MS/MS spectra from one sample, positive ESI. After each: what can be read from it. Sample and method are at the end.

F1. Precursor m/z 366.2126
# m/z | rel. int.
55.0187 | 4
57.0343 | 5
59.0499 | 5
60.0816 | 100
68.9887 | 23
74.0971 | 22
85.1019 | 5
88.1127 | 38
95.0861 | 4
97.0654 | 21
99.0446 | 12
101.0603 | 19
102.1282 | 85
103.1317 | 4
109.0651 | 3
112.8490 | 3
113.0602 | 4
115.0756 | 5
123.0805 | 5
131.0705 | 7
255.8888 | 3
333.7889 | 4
By mass alone: 102.1282 C6H16N+, 101.0603 C5H9O2+, 97.0654 C6H9O+, 88.1127 C5H14N+, 74.0971 C4H12N+. The spectrum may be mixed. Retention time: 0.5 min. CE 30.

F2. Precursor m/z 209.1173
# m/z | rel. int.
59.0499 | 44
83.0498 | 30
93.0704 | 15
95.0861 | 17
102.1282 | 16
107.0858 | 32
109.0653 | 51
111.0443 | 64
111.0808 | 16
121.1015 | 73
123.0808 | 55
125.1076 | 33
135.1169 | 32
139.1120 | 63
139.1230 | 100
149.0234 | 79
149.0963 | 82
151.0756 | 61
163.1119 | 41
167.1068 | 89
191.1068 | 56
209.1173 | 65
C12H17O3+; most likely C12H16O3 as [M+H]+. No structure assigned. The spectrum may be mixed. Retention time: 0.5 min. CE 30.

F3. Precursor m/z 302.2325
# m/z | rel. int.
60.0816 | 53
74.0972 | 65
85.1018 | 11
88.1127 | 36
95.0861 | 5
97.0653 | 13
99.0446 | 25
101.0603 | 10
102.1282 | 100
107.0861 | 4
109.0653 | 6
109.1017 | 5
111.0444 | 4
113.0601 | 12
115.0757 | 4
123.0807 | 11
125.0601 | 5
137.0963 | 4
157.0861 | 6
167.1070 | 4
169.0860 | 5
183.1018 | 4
Best ion formula, uncertain: C16H32NO4+. The spectrum may be mixed. Retention time: 0.6 min. CE 30.

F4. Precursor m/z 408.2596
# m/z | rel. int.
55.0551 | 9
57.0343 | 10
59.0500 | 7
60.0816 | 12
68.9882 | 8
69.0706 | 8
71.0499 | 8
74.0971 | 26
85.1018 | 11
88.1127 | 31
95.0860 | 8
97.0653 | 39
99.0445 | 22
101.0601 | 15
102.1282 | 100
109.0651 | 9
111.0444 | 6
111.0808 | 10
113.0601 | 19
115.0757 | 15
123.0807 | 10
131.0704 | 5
Best ion formula, uncertain: C19H38NO8+. The spectrum may be mixed. Retention time: 0.6 min. CE 30.

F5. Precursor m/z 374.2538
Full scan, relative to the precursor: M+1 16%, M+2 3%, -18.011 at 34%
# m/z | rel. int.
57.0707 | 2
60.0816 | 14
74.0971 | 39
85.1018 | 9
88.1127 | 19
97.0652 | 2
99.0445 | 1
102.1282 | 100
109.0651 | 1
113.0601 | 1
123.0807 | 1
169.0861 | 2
Best ion formula, uncertain: C19H36NO6+. Retention time: 0.7 min. CE 30.

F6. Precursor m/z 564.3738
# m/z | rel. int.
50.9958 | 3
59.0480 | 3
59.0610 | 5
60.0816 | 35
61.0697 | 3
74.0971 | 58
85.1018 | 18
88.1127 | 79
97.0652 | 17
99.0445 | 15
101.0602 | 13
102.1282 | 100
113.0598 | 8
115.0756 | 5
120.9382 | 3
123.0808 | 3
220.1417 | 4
By mass alone: 102.1282 C6H16N+, 97.0652 C6H9O+, 88.1127 C5H14N+, 85.1018 C6H13+, 74.0971 C4H12N+. The spectrum may be mixed. Retention time: 0.9 min. CE 30.

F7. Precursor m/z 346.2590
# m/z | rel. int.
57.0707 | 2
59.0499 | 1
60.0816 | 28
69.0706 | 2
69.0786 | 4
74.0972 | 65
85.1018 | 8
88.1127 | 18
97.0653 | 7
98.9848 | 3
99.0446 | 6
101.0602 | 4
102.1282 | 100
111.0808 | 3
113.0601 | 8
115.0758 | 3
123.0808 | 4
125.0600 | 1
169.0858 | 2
Best ion formula, uncertain: C18H36NO5+. The spectrum may be mixed. Retention time: 1.0 min. CE 30.

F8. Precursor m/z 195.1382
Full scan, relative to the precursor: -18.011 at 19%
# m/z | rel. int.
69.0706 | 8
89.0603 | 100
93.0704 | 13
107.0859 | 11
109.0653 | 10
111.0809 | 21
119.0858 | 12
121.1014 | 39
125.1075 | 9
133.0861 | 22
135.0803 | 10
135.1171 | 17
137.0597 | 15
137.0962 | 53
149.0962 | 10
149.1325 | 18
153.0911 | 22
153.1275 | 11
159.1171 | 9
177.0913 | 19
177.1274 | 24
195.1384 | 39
C12H19O2+; most likely C12H18O2 as [M+H]+. No structure assigned. Retention time: 1.3 min. CE 30.

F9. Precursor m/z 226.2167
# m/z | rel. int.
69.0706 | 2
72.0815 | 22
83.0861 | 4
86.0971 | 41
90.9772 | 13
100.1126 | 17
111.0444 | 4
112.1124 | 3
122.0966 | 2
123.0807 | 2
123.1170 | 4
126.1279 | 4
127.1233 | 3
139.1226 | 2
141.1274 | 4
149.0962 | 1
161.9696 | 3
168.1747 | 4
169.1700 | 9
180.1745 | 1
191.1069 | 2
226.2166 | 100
C14H28NO+; most likely C14H27NO as [M+H]+. No structure assigned. Retention time: 1.5 min. CE 30.

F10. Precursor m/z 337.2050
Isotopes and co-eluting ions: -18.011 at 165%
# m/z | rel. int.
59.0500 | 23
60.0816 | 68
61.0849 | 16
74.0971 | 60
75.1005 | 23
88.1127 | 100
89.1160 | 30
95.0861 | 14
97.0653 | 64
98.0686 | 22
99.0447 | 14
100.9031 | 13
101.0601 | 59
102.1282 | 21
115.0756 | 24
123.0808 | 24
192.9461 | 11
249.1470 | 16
By mass alone: 115.0756 C6H11O2+, 101.0601 C5H9O2+, 97.0653 C6H9O+, 88.1127 C5H14N+, 74.0971 C4H12N+. Retention time: 1.6 min. CE 30.

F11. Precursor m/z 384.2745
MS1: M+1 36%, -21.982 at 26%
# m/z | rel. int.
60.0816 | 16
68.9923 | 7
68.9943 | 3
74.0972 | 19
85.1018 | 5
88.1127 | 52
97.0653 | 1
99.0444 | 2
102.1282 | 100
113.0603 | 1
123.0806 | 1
Best ion formula, uncertain: C21H38NO5+. Retention time: 1.6 min. CE 30.

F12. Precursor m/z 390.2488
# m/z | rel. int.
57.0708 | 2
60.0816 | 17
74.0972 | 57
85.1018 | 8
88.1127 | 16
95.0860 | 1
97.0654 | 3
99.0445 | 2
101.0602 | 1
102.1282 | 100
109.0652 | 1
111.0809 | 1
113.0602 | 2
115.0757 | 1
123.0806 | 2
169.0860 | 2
Best ion formula, uncertain: C19H36NO7+. The spectrum may be mixed. Retention time: 1.6 min. CE 30.

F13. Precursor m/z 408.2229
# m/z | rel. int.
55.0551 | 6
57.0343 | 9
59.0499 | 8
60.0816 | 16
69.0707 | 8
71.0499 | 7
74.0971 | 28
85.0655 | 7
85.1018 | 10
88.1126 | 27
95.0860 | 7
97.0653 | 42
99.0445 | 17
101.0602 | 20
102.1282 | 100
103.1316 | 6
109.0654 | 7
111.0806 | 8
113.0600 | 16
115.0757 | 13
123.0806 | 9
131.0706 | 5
Best ion formula, uncertain: C18H34NO9+. The spectrum may be mixed. Retention time: 1.6 min. CE 30.

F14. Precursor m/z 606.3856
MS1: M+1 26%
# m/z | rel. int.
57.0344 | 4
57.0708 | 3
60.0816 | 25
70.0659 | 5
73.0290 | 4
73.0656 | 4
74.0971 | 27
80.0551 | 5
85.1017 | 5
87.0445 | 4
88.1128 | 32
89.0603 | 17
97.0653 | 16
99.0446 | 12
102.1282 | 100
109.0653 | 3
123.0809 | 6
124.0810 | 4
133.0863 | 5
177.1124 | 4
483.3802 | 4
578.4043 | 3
Best ion formula, uncertain: C30H56NO11+. This spectrum alone may not be enough to confirm it. Retention time: 1.7 min. CE 30.

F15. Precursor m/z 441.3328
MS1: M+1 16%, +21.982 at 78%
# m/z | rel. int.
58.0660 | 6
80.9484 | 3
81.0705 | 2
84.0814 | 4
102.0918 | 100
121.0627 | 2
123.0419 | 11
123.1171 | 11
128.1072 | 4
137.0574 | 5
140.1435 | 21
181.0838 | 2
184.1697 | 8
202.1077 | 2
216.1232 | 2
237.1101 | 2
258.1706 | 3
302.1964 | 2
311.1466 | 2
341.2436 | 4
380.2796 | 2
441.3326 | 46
Best ion formula, uncertain: C24H45N2O5+. Retention time: 1.8 min. CE 30.

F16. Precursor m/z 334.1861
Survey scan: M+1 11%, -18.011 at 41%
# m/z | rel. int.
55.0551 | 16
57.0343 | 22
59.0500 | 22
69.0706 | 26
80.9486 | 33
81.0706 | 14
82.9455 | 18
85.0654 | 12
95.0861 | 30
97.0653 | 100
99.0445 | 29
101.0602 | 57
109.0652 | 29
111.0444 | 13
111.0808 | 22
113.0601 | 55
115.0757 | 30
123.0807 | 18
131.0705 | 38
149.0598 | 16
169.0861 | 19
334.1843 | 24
C15H28NO7+; most likely C15H24O7 as [M+NH4]+. No structure assigned. Retention time: 1.8 min. CE 30.

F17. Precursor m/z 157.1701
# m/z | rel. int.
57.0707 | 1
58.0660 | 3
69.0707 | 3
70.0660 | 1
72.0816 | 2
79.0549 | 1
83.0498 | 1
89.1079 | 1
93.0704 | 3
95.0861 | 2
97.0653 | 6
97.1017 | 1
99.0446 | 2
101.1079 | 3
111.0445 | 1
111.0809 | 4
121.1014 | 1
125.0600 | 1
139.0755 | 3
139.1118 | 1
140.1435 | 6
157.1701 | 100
Best ion formula, uncertain: C9H21N2+. Retention time: 2.0 min. CE 30.

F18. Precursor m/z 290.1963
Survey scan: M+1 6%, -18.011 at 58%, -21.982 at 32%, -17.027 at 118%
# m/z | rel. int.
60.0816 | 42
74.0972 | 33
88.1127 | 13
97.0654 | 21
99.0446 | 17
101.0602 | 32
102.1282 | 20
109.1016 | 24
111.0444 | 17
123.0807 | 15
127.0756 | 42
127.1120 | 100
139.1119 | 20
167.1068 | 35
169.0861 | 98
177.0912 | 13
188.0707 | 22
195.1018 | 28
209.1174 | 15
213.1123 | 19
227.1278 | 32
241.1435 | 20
Best ion formula, uncertain: C14H28NO5+. This ion alone may not settle the call. Retention time: 2.0 min. CE 30.

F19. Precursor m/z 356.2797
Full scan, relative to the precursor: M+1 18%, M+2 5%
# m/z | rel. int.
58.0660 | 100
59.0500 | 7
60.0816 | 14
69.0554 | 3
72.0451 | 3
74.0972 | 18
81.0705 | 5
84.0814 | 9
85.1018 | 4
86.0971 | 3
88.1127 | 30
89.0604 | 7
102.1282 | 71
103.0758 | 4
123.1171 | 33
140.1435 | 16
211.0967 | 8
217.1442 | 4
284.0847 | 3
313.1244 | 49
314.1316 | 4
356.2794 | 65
Best ion formula, uncertain: C20H38NO4+. Retention time: 2.0 min. CE 30.

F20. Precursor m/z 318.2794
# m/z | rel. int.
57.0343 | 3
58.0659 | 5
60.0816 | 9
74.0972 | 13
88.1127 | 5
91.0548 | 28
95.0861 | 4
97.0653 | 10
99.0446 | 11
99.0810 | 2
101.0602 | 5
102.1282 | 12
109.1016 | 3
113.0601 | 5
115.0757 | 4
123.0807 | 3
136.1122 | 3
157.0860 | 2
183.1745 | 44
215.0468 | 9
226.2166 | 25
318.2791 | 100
Best ion formula, uncertain: C21H36NO+. The spectrum may be mixed. Retention time: 2.1 min. CE 30.

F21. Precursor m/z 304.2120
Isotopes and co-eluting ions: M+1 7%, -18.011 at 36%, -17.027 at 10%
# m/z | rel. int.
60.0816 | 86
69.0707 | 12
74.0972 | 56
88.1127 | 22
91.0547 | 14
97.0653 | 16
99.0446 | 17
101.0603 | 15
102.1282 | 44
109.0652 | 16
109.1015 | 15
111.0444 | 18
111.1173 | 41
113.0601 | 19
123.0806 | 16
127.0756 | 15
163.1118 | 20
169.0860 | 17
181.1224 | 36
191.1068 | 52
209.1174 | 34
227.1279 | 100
Best ion formula, uncertain: C15H30NO5+. This spectrum alone may not be enough to confirm it. Retention time: 2.2 min. CE 30.

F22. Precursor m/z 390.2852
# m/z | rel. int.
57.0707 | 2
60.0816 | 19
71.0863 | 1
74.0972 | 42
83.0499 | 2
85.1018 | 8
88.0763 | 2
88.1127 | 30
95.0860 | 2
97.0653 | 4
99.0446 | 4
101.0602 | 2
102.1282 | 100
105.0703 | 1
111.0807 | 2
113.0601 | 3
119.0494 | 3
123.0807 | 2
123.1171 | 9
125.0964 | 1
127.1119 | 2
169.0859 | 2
Best ion formula, uncertain: C20H40NO6+. This ion alone may not settle the call. The spectrum may be mixed. Retention time: 2.2 min. CE 30.

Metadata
Source: Homo sapiens
MS platform: Thermo Q Exactive Orbitrap
Study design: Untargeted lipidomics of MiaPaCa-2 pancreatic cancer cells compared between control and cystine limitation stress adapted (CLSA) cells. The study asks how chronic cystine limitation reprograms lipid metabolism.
Material: pancreatic cancer cells
Strain: MiaPaCa-2
Extract: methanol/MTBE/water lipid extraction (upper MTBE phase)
This injection: chromatography: Reversed phase; Cadenza CD-C18 HPLC column (3.0 μm) 2.0 mm i.d. x 150 mm length (Imtakt, CD025)
Title: The effects of cystine limitation stress adaptation (CLSA) to lipidomics changes in pancreatic cancer cells
Repository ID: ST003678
